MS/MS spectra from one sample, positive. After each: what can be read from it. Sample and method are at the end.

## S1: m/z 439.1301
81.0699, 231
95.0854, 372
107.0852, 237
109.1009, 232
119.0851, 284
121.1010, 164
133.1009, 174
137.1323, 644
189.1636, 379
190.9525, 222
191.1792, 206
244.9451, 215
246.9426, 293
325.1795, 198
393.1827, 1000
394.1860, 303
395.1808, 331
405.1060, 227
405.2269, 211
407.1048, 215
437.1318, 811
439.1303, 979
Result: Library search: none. No confident formula. Losses from the precursor: CH4O to 407.1048. Fragments with one fitting formula: 133.1009 C10H13+, 121.1010 C9H13+, 119.0851 C9H11+, 109.1009 C8H13+, 107.0852 C8H11+, 95.0854 C7H11+, 81.0699 C6H9+. Elutes at 13.0 min.

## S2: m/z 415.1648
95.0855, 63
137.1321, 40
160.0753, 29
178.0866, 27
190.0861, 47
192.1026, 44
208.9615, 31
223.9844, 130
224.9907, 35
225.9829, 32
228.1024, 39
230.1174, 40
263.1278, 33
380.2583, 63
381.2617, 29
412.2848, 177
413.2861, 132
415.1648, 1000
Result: Ion formula probably C22H29ClNaO4+. This ion alone may not settle the call. Elutes at 13.1 min.

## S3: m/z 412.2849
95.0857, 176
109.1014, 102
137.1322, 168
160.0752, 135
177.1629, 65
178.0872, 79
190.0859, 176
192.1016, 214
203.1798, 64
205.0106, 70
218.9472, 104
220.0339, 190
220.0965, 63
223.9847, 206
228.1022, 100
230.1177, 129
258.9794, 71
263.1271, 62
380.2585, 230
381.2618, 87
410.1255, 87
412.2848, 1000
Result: Ion formula probably C26H38NO3+. Confidence 0.65. Elutes at 13.1 min.
Peaks: 95.0857 = C7H11+ | 109.1014 = C8H13+ | 160.0752 = C10H10NO+ | 178.0872 = C10H12NO2+ | 190.0859 = C11H12NO2+ | 192.1016 = C11H14NO2+ | 203.1798 = C15H23+ | 220.0965 = C12H14NO3+ | 228.1022 = C14H14NO2+ | 230.1177 = C14H16NO2+ | 380.2585 = C25H34NO2+ (loss of CH4O) | 412.2848 = C26H38NO3+ (precursor)

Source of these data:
Source: Ircinia (sponge)
Study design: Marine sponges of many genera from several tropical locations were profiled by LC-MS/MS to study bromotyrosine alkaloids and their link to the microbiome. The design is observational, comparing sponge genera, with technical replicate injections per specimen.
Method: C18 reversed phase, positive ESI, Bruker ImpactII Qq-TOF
Setting: Solomon Islands
Material: frozen sponge tissue
Extract: dichloromethane-methanol (1:1)
Study: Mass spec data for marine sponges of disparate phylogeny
Keywords: Marine sponge, Natural products
